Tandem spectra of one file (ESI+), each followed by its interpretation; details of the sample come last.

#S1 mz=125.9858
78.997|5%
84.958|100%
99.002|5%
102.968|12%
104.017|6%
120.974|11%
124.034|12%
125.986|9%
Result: Likely calcium adduct ion: CaC3H4NO2+. tR 0.9 min.

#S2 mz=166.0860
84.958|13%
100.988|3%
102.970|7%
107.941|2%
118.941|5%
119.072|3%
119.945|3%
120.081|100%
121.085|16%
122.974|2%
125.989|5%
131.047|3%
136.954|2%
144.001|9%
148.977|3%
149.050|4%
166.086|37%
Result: Ion C9H12NO2+, likely [M+H]+ of C9H11NO2; structure open. A better scan would help confirm this. tR 1.1 min.
Ranked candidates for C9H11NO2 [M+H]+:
- Phenylalanine, NC(Cc1ccccc1)C(=O)O (0.27)
- something else (0.73)
Peak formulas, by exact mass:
- 166.086: precursor
- 120.081: C8H10N+ loss of CH2O2

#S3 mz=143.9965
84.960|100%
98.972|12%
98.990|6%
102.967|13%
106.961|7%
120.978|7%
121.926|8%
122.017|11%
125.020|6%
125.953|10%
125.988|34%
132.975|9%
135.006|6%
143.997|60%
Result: Reads as inorganic or metal-containing ion. tR 1.1 min.

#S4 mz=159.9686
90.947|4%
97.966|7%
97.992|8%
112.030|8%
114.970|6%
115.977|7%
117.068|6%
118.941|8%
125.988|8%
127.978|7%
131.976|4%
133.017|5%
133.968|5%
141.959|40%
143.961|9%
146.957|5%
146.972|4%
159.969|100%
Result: Best ion formula, uncertain: C4H2NO4S+. A better scan would help confirm this. tR 1.3 min.

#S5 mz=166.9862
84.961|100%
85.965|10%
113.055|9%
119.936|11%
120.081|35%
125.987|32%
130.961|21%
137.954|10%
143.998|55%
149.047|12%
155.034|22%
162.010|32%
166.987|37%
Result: Reads as inorganic or metal-containing ion. tR 1.3 min.

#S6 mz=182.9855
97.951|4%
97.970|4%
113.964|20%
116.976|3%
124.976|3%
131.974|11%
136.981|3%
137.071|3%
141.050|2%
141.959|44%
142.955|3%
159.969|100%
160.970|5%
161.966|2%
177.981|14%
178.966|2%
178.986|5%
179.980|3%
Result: Reads as inorganic or metal-containing ion. tR 1.3 min.

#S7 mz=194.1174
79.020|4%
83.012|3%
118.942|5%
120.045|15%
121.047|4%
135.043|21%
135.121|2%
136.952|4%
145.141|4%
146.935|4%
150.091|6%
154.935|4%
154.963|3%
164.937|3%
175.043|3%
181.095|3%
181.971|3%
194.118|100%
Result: Ion C11H16NO2+, likely [M+H]+ of C11H15NO2; structure open. tR 1.4 min.

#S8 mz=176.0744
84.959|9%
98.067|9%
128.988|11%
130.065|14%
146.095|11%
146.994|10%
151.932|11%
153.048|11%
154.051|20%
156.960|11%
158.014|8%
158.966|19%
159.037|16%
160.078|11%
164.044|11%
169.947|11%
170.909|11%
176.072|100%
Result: Best ion formula, uncertain: C7H14NO2S+. A better scan would help confirm this. Much of the strong signal is not assigned to this ion. tR 1.4 min.

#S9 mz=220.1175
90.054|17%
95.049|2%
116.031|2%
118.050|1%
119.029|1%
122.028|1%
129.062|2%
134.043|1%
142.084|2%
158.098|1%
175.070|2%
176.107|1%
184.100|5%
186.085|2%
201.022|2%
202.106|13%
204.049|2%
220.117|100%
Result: [M+H]+ of C9H17NO5, probably pantothenic acid, CC(C)(CO)C(O)C(=O)NCCC(=O)O. A better scan would help confirm this. tR 1.5 min.
Ranked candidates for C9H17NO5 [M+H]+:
- pantothenic acid, CC(C)(CO)C(O)C(=O)NCCC(=O)O (0.86)
- something else (0.14)
Peak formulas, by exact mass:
- 220.117: precursor
- 202.106: C9H16NO4+ loss of H2O
- 118.050: C4H8NO3+ (piece *C(=O)NCCC(=O)O)
- 95.049: C6H7O+
- 90.054: C3H8NO2+

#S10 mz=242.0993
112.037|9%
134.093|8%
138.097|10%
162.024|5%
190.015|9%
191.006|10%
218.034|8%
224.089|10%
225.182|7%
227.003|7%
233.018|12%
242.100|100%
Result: Composition C9H17NNaO5+; not identified further. Another ion of the same compound would help confirm this. tR 1.5 min.

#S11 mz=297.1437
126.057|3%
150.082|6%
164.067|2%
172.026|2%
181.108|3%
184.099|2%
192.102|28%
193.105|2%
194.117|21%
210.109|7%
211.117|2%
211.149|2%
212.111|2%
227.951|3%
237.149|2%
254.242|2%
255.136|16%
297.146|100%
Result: Formula candidates: C14H21N2O5+ 0.11. tR 1.5 min.

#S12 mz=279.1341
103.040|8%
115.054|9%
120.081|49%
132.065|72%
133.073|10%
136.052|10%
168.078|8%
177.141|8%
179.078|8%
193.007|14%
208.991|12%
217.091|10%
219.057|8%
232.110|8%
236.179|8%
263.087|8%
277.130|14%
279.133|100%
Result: [M+H]+ of C14H18N2O4; probably NC(Cc1ccccc1)C(=O)N1CC(O)CC1C(=O)O or a near isomer. tR 1.6 min.
Ranked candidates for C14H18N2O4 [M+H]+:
- NC(Cc1ccccc1)C(=O)N1CC(O)CC1C(=O)O (0.70)
- something else (0.30)
Peak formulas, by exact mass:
- 132.065: C5H10NO3+
- 120.081: C8H10N+
- 115.054: C9H7+
- 103.040: C4H7O3+

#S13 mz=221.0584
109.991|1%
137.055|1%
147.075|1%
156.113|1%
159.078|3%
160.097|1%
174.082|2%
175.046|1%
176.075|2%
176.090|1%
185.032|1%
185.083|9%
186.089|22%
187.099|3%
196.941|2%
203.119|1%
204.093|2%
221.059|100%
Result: Ion C10H10ClN4+, likely [M+H]+ of C10H9ClN4; structure open. tR 1.6 min.
Peak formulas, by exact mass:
- 221.059: precursor
- 185.083: C10H9N4+ loss of HCl

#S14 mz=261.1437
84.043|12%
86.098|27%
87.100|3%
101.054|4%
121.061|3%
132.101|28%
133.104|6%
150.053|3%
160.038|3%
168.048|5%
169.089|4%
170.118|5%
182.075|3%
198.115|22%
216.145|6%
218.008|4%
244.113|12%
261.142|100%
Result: Mass differences fit C5H7NO3 to 132.101. tR 1.6 min.

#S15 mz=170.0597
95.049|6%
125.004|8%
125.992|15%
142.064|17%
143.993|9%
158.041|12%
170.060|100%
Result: Best ion formula, uncertain: C11H8NO+. May be an in-source fragment. tR 1.6 min.

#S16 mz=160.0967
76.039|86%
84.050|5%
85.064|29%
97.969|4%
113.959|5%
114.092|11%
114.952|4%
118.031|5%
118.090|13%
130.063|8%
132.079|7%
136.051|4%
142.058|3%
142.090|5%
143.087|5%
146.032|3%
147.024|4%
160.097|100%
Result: Ion C7H14NO3+, likely [M+H]+ of C7H13NO3; structure open. A better scan would help confirm this. tR 1.6 min.
Ranked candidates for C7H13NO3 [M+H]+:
- Gly-C5:0, CCCCC(=O)NCC(=O)O (0.06)
- Isovalerylglycine, CC(C)CC(=O)NCC(=O)O (0.06)
- something else (0.88)
Peak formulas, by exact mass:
- 160.097: precursor
- 114.092: C6H12NO+ loss of CH2O2
- 85.064: C5H9O+ loss of C2H5NO2
- 76.039: C2H6NO2+ loss of C5H8O

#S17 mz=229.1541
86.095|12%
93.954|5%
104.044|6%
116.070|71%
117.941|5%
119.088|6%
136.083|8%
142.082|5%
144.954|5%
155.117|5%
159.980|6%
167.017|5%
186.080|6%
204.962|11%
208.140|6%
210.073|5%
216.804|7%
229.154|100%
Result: Ion C11H21N2O3+, likely [M+H]+ of C11H20N2O3; structure open. tR 1.6 min.
Peak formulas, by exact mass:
- 229.154: precursor
- 155.117: C8H15N2O+ loss of C3H6O2
- 116.070: C5H10NO2+

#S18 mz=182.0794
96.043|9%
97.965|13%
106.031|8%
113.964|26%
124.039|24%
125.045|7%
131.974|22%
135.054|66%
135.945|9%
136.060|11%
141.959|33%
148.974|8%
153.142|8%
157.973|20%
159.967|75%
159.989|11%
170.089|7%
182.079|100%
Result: Composition C7H13NNaO3+; not identified further. Another ion of the same compound would help confirm this. Much of the strong signal is not assigned to this ion. tR 1.6 min.

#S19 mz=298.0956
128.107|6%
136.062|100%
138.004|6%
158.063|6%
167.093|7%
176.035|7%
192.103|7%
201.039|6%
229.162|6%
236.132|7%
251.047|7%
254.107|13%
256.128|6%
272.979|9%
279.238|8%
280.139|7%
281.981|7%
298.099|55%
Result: Ion C11H16N5O3S+, likely [M+H]+ of C11H15N5O3S; structure open. A better scan would help confirm this. tR 1.7 min.
Ranked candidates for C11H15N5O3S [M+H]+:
- 5'-methylthioadenosine, CSCC1OC(n2cnc3c(N)ncnc32)C(O)C1O (0.23)
- CSC1C(O)C(CO)OC1n1cnc2c(N)ncnc21 (0.04)
- something else (0.73)
Peak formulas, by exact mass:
- 298.099: precursor
- 254.107: C10H16N5OS+ loss of CO2
- 176.035: C9H6NO3+
- 167.093: C7H11N4O+
- 158.063: C7H12NOS+
- 136.062: C5H6N5+
- 128.107: C7H14NO+

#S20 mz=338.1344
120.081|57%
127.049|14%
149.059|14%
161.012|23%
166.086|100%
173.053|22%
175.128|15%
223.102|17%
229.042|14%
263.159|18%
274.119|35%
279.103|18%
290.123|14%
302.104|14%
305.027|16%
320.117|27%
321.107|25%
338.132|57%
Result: Ion C15H20N3O6+, likely [M+H]+ of C15H19N3O6; structure open. tR 1.7 min.
Ranked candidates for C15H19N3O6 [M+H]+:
- Asp-Gly-Phe, NC(CC(=O)O)C(=O)NCC(=O)NC(Cc1ccccc1)C(=O)O (0.32)
- Gly-Asp-Phe, NCC(=O)NC(CC(=O)O)C(=O)NC(Cc1ccccc1)C(=O)O (0.13)
- O=C(CO)NCC(=O)NCC(=O)NC(Cc1ccccc1)C(=O)O (0.06)
- something else (0.49)
Peak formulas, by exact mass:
- 338.132: precursor
- 321.107: C15H17N2O6+ loss of NH3
- 274.119: C14H16N3O3+ loss of CH2O2 + H2O
- 166.086: C9H12NO2+
- 149.059: C9H9O2+
- 127.049: C5H7N2O2+
- 120.081: C8H10N+

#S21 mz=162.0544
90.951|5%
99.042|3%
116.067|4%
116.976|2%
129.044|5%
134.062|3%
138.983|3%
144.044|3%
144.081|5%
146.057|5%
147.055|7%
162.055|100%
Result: Best ion formula, uncertain: C9H8NO2+. A better scan would help confirm this. tR 1.7 min.

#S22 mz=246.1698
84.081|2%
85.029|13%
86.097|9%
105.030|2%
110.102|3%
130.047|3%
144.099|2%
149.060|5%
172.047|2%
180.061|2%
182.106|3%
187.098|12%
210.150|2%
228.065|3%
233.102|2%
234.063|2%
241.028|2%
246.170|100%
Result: Composition C12H24NO4+; not identified further. tR 1.7 min.

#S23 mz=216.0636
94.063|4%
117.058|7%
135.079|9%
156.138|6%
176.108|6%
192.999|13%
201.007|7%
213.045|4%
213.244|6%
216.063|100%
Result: Composition C10H11NNaO3+; not identified further. Another ion of the same compound would help confirm this. tR 1.9 min.

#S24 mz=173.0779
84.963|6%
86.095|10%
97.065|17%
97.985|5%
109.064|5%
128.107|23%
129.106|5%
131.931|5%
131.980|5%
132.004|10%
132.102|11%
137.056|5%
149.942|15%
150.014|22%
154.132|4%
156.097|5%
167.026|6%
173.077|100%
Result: Mass differences fit 2 H2O to 137.056. tR 1.9 min.

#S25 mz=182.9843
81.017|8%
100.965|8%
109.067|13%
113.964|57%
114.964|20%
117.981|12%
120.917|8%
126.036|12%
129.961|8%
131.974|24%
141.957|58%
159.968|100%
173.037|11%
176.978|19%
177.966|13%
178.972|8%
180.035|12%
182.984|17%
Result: Reads as inorganic or metal-containing ion. A better scan would help confirm this. tR 1.9 min.

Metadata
Organism: Mus musculus
MS platform: Bruker impact HD (Q-TOF)
Preparation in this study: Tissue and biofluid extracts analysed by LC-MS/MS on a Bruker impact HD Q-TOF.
Time: embryonic day 17.5
Treatment: poly(I:C) (maternal immune stimulation)
Study: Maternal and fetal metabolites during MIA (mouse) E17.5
